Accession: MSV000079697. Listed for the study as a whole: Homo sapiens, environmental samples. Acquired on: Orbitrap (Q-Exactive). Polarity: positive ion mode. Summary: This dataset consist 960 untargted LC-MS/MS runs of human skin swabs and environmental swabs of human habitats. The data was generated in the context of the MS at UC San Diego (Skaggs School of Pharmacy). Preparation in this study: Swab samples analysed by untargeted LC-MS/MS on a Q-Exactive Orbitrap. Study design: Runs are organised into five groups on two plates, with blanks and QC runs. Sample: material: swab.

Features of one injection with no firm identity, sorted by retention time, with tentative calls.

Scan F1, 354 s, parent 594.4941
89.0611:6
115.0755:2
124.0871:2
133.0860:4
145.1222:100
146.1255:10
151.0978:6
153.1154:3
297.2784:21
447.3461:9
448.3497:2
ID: Tentative composition C32H68NO8+. This ion alone may not settle the call. Estimated probability 0.78.

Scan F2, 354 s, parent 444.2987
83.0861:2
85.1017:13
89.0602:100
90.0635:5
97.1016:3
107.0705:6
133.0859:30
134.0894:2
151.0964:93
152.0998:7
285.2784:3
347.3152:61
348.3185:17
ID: [M+NH4]+ of C20H42O7S; probably 2-[2-(2-tetradecoxyethoxy)ethoxy]ethyl hydrogen sulfate, CCCCCCCCCCCCCCOCCOCCOCCOS(=O)(=O)O or a near isomer. Likely class: Organic sulfuric acids and derivatives. Estimated probability 0.72.
Candidates for C20H42O7S [M+NH4]+, with the chance of each: 2-[2-(2-tetradecoxyethoxy)ethoxy]ethyl hydrogen sulfate, CCCCCCCCCCCCCCOCCOCCOCCOS(=O)(=O)O (0.72) | not listed (0.28)

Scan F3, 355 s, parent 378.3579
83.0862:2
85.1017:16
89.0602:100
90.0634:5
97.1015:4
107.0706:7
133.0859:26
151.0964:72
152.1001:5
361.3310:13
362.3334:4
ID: Losses from the precursor: NH3 to 361.3310. [M+NH4]+ of C21H44O4; a weak lead is 2-[2-(2-pentadecoxyethoxy)ethoxy]ethanol, CCCCCCCCCCCCCCCOCCOCCOCCO or something close to it. Likely class: Organooxygen compounds. Estimated probability 0.66.
Candidates for C21H44O4 [M+NH4]+, with the chance of each: 2-[2-(2-pentadecoxyethoxy)ethoxy]ethanol, CCCCCCCCCCCCCCCOCCOCCOCCO (0.66) | not listed (0.34)

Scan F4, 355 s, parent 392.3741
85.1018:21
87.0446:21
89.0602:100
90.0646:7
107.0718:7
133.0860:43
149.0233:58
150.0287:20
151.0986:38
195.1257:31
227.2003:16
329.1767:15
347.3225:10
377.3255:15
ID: Tentative composition C22H50NO4+.

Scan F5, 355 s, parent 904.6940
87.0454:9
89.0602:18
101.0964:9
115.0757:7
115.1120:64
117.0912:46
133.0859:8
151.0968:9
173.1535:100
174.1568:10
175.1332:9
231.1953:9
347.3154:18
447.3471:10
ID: Tentative composition C46H98NO15+. Estimated probability 0.66.
Candidates for C46H94O15 [M+NH4]+, with the chance of each: CCCCOCC(C)OCC(C)OCC(C)OCC(C)OCC(C)OCC(C)OCC(C)OCC(C)OCC(C)OCC(C)OCC(C)OCC(C)OCC(C)OCC(C)O (0.43) | CCCCOC(C)COC(C)COC(C)COC(C)COC(C)COC(C)COC(C)COC(C)COC(C)COC(C)COC(C)COC(C)COC(C)COC(C)CO (0.09) | not listed (0.48)

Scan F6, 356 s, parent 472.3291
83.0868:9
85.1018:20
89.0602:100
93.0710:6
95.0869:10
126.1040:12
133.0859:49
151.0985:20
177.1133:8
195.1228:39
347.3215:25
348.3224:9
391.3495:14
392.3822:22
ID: By mass alone: 133.0859 C6H13O3+, 89.0602 C4H9O2+, 85.1018 C6H13+. Often a marker: 133.0859 (polyethylene glycol unit), 89.0602 (polyethylene glycol unit); isomers are possible. No formula scored well. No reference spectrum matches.

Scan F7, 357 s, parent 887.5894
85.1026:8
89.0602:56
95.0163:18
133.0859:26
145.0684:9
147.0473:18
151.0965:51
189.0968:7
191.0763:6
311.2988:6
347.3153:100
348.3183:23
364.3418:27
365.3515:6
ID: By mass alone: 133.0859 C6H13O3+, 89.0602 C4H9O2+. Often a marker: 133.0859 (polyethylene glycol unit), 89.0602 (polyethylene glycol unit); isomers are possible. No formula scored well. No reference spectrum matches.

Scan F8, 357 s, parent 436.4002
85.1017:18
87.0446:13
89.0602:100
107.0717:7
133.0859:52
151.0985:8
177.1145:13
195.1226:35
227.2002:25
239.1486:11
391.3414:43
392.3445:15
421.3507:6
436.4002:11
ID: Losses from the precursor: C2H7N to 391.3414. [M+NH4]+ of C24H50O5; a weak lead is 2-[2-[2-(2-hexadecoxyethoxy)ethoxy]ethoxy]ethanol, CCCCCCCCCCCCCCCCOCCOCCOCCOCCO or something close to it. Estimated probability 0.50.
Candidates for C24H50O5 [M+NH4]+, with the chance of each: 2-[2-[2-(2-hexadecoxyethoxy)ethoxy]ethoxy]ethanol, CCCCCCCCCCCCCCCCOCCOCCOCCOCCO (0.50) | not listed (0.50)
